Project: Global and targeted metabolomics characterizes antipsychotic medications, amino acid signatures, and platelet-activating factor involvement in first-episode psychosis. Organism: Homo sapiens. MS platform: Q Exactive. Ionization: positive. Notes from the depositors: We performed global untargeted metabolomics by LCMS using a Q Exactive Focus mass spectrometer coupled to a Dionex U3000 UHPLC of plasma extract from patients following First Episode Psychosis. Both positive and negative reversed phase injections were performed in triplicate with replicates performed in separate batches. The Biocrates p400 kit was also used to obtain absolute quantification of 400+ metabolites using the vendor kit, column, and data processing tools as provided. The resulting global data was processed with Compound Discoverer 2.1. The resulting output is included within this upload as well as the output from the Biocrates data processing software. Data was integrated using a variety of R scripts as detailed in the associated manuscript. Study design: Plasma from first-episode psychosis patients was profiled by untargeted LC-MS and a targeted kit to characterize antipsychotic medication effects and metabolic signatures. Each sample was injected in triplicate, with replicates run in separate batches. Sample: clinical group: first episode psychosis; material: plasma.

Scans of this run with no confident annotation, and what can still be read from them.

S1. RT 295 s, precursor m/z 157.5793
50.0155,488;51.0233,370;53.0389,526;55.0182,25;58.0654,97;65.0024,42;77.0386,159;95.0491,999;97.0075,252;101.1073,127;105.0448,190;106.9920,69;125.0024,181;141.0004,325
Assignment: Formula: undetermined. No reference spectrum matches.

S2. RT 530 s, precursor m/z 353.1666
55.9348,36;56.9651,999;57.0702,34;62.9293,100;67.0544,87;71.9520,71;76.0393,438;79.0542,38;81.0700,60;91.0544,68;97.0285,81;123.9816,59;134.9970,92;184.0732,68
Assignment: By mass alone: 97.0285 C5H5O2+, 91.0544 C7H7+, 81.0700 C6H9+, 76.0393 C2H6NO2+, 67.0544 C5H7+. Formula: undetermined. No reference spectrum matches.

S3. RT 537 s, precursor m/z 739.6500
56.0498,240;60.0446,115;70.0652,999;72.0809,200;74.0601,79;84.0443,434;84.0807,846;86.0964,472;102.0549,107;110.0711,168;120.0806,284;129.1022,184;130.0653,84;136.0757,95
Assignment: By mass alone: 136.0757 C8H10NO+, 130.0653 C9H8N+, 129.1022 C6H13N2O+, 120.0806 C8H10N+, 110.0711 C5H8N3+, 102.0549 C4H8NO2+, 86.0964 C5H12N+, 84.0807 C5H10N+, 84.0443 C4H6NO+, 74.0601 C3H8NO+, 72.0809 C4H10N+, 70.0652 C4H8N+, 60.0446 C2H6NO+, 56.0498 C3H6N+. Formula: undetermined. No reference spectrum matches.

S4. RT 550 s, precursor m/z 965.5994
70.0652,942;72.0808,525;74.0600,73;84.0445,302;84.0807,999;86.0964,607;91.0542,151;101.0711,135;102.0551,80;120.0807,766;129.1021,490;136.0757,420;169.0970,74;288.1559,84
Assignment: By mass alone: 169.0970 C8H13N2O2+, 136.0757 C8H10NO+, 129.1021 C6H13N2O+, 120.0807 C8H10N+, 102.0551 C4H8NO2+, 101.0711 C4H9N2O+, 91.0542 C7H7+, 86.0964 C5H12N+, 84.0807 C5H10N+, 84.0445 C4H6NO+, 74.0600 C3H8NO+, 72.0808 C4H10N+, 70.0652 C4H8N+. Formula: undetermined. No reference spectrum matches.

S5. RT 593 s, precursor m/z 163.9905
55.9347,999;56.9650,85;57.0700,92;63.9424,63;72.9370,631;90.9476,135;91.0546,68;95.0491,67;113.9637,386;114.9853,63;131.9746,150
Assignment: Reads as inorganic or metal-containing ion.

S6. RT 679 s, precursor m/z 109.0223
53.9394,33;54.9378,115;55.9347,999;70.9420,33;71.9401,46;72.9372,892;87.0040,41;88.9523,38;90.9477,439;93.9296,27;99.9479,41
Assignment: Reads as inorganic or metal-containing ion.
